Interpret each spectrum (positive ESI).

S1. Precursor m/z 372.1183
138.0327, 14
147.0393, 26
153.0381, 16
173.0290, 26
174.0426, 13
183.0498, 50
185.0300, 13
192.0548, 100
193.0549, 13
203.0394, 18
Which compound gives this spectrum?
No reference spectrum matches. Ranked ion formulas (unconfirmed): C16H20F2N3O3S+ (score 0.31, explains 100%). Neutral losses: C6H12O6 to 192.0548. Elutes at 0.2 min.

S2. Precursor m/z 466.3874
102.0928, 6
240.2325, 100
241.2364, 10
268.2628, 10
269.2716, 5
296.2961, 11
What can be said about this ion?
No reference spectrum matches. Ranked ion formulas (unconfirmed): C28H52NO4+ (score 0.35, explains 77%). Elutes at 7.1 min.

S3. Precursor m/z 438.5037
203.0540, 2
214.2536, 3 C14H32N+
242.2872, 3
270.3170, 3 C18H40N+
438.5027, 100 precursor
What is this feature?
Tentative composition C30H64N+. (p = 0.63). Elutes at 7.3 min.
Structure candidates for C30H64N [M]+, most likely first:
- Dimethyl-ditetradecylammonium, CCCCCCCCCCCCCC[N+](C)(C)CCCCCCCCCCCCCC (0.11)
- dodecyl-hexadecyl-dimethylazanium, CCCCCCCCCCCCCCCC[N+](C)(C)CCCCCCCCCCCC (0.07)
- something else (0.82)

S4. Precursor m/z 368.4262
144.1793, 4
156.1741, 9 C10H22N+
254.2830, 3 C17H36N+
256.3003, 17 C17H38N+
368.4243, 100 precursor
Identity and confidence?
[M]+ of C25H54N, probably methyltrioctylammonium, CCCCCCCC[N+](C)(CCCCCCCC)CCCCCCCC. Class: Organonitrogen compounds. (p = 0.72). Elutes at 8.3 min.
Structure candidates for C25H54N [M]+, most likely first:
- methyltrioctylammonium, CCCCCCCC[N+](C)(CCCCCCCC)CCCCCCCC (0.72)
- something else (0.28)

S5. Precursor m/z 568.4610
102.0925, 7
123.1161, 11 C9H15+
282.2807, 8 C18H36NO+
310.3078, 7
311.2961, 21 C20H39O2+
368.3526, 100 C23H46NO2+
369.3545, 24
394.3789, 6
565.6461, 11
568.4587, 36 precursor
Annotation?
C33H62NO6+; most likely C33H61NO6 as [M+H]+. No structure assigned. (p = 0.87). Elutes at 8.5 min.
Structure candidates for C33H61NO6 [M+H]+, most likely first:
- CCCCCCCCCCCCCCCCCC(=O)OCCN1C(C)(C)CC(OC(=O)CCC(=O)O)CC1(C)C (in silico) (0.22)
- something else (0.78)

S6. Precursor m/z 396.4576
144.1759, 1
156.1740, 5 C10H22N+
184.2090, 1
254.2882, 1
256.2995, 6 C17H38N+
257.3010, 1
282.3161, 2 C19H40N+
284.3310, 11 C19H42N+
285.3337, 2
396.4566, 100 precursor
Which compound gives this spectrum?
[M]+ of C27H58N; a weak lead is decyl-methyl-dioctylazanium, CCCCCCCCCC[N+](C)(CCCCCCCC)CCCCCCCC or something close to it. (p = 0.58). Elutes at 8.9 min.
Structure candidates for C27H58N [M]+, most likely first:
- decyl-methyl-dioctylazanium, CCCCCCCCCC[N+](C)(CCCCCCCC)CCCCCCCC (0.58)
- something else (0.42)

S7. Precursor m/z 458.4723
91.0546, 5 C7H7+
212.2378, 46 C14H30N+
213.2393, 7
366.4108, 70 C25H52N+ (loss of C7H8)
367.4140, 20
455.3692, 8
456.3739, 6
458.4732, 100 precursor
What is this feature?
[M]+ of C32H60N; probably benzyl-didodecyl-methylazanium, CCCCCCCCCCCC[N+](C)(CCCCCCCCCCCC)Cc1ccccc1 or a near isomer. Class: Benzene and substituted derivatives. (p = 0.76). Elutes at 9.8 min.
Structure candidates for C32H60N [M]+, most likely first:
- benzyl-didodecyl-methylazanium, CCCCCCCCCCCC[N+](C)(CCCCCCCCCCCC)Cc1ccccc1 (0.76)
- something else (0.24)

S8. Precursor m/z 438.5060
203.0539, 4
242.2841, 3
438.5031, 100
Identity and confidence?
Tentative composition C30H64N+. This scan alone may not settle the call. Elutes at 9.9 min.

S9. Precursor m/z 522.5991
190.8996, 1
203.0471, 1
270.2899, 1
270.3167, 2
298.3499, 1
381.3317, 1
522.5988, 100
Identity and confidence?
Tentative composition C36H76N+. Elutes at 10.2 min.

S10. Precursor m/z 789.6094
175.1338, 1 C9H19O3+
184.0325, 1
184.0732, 27 C5H15NO4P+
185.0781, 1
190.9039, 1
605.5510, 2
786.5315, 2
787.6257, 1
788.0159, 1
789.6082, 100 precursor
Identity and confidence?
Tentative composition C43H86N2O8P+. This ion alone may not settle the call. (p = 0.57). Elutes at 10.5 min.

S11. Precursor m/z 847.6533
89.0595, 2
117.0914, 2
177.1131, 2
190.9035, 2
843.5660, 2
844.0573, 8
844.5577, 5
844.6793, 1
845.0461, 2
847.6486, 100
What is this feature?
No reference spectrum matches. No confident formula. By mass alone: 117.0914 C6H13O2+, 89.0595 C4H9O2+. Commonly read as 89.0595 (polyethylene glycol unit), though other structures fit. Elutes at 10.7 min.

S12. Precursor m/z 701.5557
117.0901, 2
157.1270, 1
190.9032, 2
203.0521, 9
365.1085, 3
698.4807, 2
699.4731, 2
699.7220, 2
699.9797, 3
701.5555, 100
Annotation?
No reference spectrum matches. No confident formula. Elutes at 10.8 min.

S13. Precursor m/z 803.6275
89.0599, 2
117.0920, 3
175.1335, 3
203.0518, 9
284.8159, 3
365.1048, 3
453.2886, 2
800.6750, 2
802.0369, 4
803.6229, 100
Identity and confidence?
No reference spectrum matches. No confident formula. By mass alone: 117.0920 C6H13O2+, 89.0599 C4H9O2+. Commonly read as 89.0599 (polyethylene glycol unit), though other structures fit. Elutes at 10.9 min.

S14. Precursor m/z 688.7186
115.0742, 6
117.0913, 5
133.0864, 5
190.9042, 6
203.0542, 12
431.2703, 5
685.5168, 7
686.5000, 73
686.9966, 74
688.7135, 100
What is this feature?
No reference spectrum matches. No confident formula. By mass alone: 133.0864 C6H13O3+, 117.0913 C6H13O2+. Elutes at 11.2 min.

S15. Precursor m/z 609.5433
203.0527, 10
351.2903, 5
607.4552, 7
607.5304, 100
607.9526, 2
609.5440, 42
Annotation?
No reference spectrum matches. Ranked ion formulas (unconfirmed): C38H73O5+ (score 0.20, explains 55%). Elutes at 11.3 min.

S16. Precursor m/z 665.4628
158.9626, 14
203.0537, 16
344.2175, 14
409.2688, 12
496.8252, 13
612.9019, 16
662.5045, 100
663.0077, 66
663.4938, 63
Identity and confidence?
Tentative composition C42H64O4P+. What was isolated is the M+2 isotope of that ion. Elutes at 11.7 min.

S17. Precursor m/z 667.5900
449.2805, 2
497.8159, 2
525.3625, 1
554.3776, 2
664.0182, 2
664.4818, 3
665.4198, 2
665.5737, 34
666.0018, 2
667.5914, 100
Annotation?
Tentative composition C41H79O6+. This ion alone may not settle the call. Elutes at 11.9 min.

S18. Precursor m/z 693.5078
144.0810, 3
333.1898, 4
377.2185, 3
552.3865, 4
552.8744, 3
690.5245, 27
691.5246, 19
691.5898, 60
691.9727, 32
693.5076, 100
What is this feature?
Reads as inorganic or metal-containing ion. (p = 0.80). Elutes at 11.9 min.

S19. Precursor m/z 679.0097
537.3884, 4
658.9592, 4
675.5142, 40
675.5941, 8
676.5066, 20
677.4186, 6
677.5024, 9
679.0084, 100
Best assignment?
Reads as inorganic or metal-containing ion. (p = 0.65). Elutes at 12.8 min.

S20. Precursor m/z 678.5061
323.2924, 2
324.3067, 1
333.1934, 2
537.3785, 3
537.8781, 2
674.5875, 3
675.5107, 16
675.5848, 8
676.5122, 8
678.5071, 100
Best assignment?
Reads as inorganic or metal-containing ion. (p = 0.80). Elutes at 12.9 min.

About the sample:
Source given for the study: food metagenome
Instrument: maXis
Study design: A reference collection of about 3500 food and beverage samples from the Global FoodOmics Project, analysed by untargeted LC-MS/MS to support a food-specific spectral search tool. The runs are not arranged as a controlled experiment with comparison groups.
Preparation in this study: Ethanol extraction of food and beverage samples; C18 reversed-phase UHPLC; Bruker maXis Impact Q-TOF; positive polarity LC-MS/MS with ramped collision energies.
Extract: ethanol
Material: food and beverage
Method: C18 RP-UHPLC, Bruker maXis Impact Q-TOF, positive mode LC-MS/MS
Dataset: Global Foodomics dataset 3500
